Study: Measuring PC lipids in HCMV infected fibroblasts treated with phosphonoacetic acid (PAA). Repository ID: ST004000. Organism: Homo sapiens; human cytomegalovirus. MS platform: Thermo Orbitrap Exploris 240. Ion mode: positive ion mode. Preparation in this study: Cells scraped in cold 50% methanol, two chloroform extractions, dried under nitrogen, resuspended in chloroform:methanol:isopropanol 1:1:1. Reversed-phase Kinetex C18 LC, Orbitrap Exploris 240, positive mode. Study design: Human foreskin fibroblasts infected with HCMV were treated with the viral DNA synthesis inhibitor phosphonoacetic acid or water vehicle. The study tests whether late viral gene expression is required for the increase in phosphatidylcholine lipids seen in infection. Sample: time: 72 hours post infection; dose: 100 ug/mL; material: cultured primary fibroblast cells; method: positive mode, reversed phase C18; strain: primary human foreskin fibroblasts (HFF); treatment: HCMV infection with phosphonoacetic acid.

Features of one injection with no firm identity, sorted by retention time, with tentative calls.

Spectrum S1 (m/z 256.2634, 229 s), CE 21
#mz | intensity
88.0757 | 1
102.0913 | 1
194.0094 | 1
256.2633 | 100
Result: The ion is C16H34NO+.

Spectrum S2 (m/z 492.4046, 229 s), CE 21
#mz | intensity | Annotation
76.9392 | 9 | 
85.1013 | 10 | C6H13+
102.1276 | 100 | C6H16N+
134.9859 | 9 | 
150.9523 | 9 | 
184.0734 | 18 | C9H12O4+•
202.0656 | 17 | 
245.2528 | 11 | 
292.2402 | 9 | 
346.1070 | 9 | 
403.7964 | 9 | 
451.1094 | 10 | 
468.7926 | 10 | 
492.4052 | 15 | precursor
Result: [M+H]+ of C30H53NO4; a weak lead is CCCCCCNC(=O)CCC(C)C1CCC2C3C(O)CC4CC(O)CCC4(C)C3CC(O)C12C or something close to it. A better scan would help confirm this.
Chance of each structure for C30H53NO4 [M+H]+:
CCCCCCNC(=O)CCC(C)C1CCC2C3C(O)CC4CC(O)CCC4(C)C3CC(O)C12C (36%)
CCCCCCNC(=O)CCC(C)C1CCC2C3C(O)C(O)C4CC(O)CCC4(C)C3CCC12C (in silico) (5%)
something else (59%)

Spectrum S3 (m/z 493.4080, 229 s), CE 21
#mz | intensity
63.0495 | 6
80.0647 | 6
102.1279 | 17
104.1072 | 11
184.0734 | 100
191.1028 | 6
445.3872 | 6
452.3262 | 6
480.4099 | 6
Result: No formula scored well. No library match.

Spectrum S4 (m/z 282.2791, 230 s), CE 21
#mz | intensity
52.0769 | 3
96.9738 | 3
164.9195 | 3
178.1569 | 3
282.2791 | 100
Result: Ion formula probably C18H36NO+.

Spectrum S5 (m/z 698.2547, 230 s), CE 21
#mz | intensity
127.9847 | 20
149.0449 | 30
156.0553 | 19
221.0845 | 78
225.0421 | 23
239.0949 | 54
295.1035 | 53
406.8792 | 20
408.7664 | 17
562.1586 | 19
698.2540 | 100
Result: Likely siloxane background ion.

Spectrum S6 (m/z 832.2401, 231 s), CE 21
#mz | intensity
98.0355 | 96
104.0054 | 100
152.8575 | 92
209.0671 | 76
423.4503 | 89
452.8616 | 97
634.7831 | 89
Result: Likely siloxane background ion. A better scan would help confirm this.

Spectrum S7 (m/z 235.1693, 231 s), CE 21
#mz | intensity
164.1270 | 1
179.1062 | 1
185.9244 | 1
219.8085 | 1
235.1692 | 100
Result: The ion is C15H23O2+. A better scan would help confirm this.

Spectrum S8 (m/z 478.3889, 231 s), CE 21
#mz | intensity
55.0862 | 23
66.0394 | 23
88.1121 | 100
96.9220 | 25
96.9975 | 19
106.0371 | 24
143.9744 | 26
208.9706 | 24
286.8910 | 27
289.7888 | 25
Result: Ion formula probably C29H52NO4+. Some main peaks are unassigned, so the spectrum may be mixed.

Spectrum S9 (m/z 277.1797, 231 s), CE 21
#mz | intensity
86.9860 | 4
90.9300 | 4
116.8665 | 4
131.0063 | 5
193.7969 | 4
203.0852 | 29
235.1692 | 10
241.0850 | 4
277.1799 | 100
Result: Ion formula probably C17H25O3+. A better scan would help confirm this.

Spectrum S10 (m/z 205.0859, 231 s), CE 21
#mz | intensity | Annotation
57.0699 | 63 | C4H9+
71.9036 | 36 | 
130.1447 | 37 | 
149.0234 | 100 | C8H5O3+
193.8752 | 36 | 
194.8391 | 37 | 
205.0892 | 36 | 
Result: The ion is C12H13O3+.
Chance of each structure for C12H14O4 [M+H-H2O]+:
Diethyl phthalate, CCOC(=O)c1ccccc1C(=O)OCC (30%)
Monobutyl phthalate, CCCCOC(=O)c1ccccc1C(=O)O (8%)
something else (62%)

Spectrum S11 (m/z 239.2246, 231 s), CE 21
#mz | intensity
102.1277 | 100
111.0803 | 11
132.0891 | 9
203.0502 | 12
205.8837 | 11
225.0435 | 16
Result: No formula scored well. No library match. The spectrum may be mixed.

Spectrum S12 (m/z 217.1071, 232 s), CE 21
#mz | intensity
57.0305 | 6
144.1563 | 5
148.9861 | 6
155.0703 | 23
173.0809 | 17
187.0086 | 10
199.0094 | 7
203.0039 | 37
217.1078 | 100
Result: Ion formula probably C10H17O5+. A better scan would help confirm this. The spectrum may be mixed.

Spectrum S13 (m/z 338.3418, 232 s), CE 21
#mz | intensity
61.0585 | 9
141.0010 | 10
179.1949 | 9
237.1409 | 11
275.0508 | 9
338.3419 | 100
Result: Ion formula probably C22H44NO+. A better scan would help confirm this.

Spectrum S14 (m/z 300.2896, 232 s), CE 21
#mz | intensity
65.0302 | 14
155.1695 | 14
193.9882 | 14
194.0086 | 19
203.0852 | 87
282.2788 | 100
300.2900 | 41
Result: Likely formula C18H37NO2 ([M+H]+, ion C18H38NO2+). The spectrum may be mixed.

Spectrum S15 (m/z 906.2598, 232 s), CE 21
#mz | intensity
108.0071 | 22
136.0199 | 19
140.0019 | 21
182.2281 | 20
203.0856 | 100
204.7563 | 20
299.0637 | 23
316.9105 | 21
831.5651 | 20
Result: Likely siloxane background ion. A better scan would help confirm this.

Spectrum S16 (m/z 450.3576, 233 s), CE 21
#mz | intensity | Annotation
60.0808 | 100 | C3H10N+
76.9809 | 11 | 
78.8952 | 10 | 
116.9610 | 11 | 
450.3567 | 25 | precursor
Result: Ion formula probably C27H48NO4+. A better scan would help confirm this.

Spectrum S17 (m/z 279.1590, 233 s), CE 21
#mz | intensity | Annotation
57.0701 | 14 | C4H9+
59.0442 | 10 | 
63.9857 | 11 | 
71.0856 | 9 | C5H11+
80.9478 | 23 | 
111.8406 | 10 | 
149.0233 | 100 | C8H5O3+
167.0340 | 22 | C8H7O4+
198.8002 | 10 | 
211.2618 | 8 | 
223.0750 | 11 | 
251.0704 | 21 | 
262.0305 | 9 | 
279.1587 | 16 | precursor
Result: Likely formula C16H22O4 ([M+H]+, ion C16H23O4+). Class: Benzene and substituted derivatives. A better scan would help confirm this.
Chance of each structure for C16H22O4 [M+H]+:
Dibutyl phthalate, CCCCOC(=O)c1ccccc1C(=O)OCCCC (27%)
Octyl hydrogen phthalate, CCCCCCCCOC(=O)c1ccccc1C(=O)O (5%)
Diisobutyl phthalate, CC(C)COC(=O)c1ccccc1C(=O)OCC(C)C (4%)
MEHP, CCCCC(CC)COC(=O)c1ccccc1C(=O)O (4%)
something else (60%)

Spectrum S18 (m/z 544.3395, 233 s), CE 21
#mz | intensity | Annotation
72.9698 | 5 | 
184.0731 | 100 | C5H15NO4P+
219.8616 | 6 | 
238.9017 | 5 | 
245.3049 | 5 | 
387.1557 | 6 | C18H28O7P+
417.8112 | 6 | 
544.3397 | 57 | precursor
Result: Ion formula probably C28H51NO7P+. Class: Glycerophospholipids.

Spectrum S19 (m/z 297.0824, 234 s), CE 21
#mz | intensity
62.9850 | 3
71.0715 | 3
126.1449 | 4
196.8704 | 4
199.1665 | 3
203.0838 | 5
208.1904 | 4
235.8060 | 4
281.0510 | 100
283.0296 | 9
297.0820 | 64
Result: Likely siloxane background ion. A better scan would help confirm this.

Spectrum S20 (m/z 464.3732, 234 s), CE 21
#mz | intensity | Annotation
74.0963 | 100 | C4H12N+
74.9133 | 14 | 
83.0207 | 15 | 
90.8610 | 16 | 
134.9565 | 15 | 
165.1223 | 14 | 
178.1105 | 17 | 
Result: Ion formula probably C28H50NO4+. A better scan would help confirm this.

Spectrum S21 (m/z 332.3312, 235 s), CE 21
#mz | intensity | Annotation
75.8978 | 1 | 
88.9574 | 1 | 
91.0543 | 1 | C7H7+
208.9313 | 1 | 
240.2686 | 2 | C16H34N+
332.3314 | 100 | precursor
Result: [M]+ of C23H42N; probably Benzyl-dimethyl-tetradecylammonium, CCCCCCCCCCCCCC[N+](C)(C)Cc1ccccc1 or a near isomer. Class: Benzene and substituted derivatives.
Chance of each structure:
Benzyl-dimethyl-tetradecylammonium, CCCCCCCCCCCCCC[N+](C)(C)Cc1ccccc1 as [M]+ (48%)
N-benzyl-14-methylpentadecan-1-amine, CC(C)CCCCCCCCCCCCCNCc1ccccc1 as [M+H]+ (10%)
N-benzylhexadecan-1-amine, CCCCCCCCCCCCCCCCNCc1ccccc1 as [M+H]+ (7%)
something else (35%)

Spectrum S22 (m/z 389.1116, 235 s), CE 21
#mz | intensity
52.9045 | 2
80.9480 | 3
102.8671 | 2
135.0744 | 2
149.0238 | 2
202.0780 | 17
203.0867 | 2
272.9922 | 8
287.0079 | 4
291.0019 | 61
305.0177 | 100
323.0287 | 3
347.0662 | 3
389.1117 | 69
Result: Likely metal adduct ion.

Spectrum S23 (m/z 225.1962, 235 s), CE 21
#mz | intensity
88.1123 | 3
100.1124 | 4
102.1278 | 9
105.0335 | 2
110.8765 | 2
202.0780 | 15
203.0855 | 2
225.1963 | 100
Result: Ion formula probably C13H25N2O+.

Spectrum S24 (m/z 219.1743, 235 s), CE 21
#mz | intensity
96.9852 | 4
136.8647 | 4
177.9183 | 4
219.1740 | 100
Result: Ion formula probably C15H23O+. A better scan would help confirm this.

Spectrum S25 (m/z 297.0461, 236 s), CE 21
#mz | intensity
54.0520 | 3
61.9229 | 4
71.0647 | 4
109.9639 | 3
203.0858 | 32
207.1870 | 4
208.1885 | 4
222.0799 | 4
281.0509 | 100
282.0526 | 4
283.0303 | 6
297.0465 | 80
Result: Likely siloxane background ion. The spectrum may be mixed.

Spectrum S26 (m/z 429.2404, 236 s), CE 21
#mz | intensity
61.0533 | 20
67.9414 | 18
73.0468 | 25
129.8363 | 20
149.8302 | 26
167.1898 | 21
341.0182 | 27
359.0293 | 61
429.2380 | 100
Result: Likely siloxane background ion. A better scan would help confirm this.

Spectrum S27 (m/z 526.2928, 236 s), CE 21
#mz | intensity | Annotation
203.0853 | 46 | C16H11+
284.8203 | 7 | 
385.2735 | 100 | C25H37O3+
526.2915 | 45 | precursor
Result: Ion formula probably C27H45NO7P+. Class: Glycerophospholipids.

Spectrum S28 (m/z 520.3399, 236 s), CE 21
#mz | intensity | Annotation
102.9811 | 10 | 
133.0650 | 9 | C9H9O+
133.0856 | 11 | 
148.9376 | 10 | 
184.0733 | 100 | C5H15NO4P+
203.0858 | 78 | C16H11+
275.8071 | 11 | 
345.6909 | 10 | 
360.8781 | 9 | 
373.2307 | 12 | 
408.9559 | 10 | 
494.5921 | 10 | 
520.3379 | 65 | precursor
Result: Tentatively the lipid LPC 18:2 (C26H50NO7P, [M+H]+).

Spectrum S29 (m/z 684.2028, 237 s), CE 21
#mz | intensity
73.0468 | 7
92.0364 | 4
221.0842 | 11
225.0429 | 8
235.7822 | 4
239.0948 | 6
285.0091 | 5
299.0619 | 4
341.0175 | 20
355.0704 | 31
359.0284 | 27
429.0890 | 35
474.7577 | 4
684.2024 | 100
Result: Likely siloxane background ion.
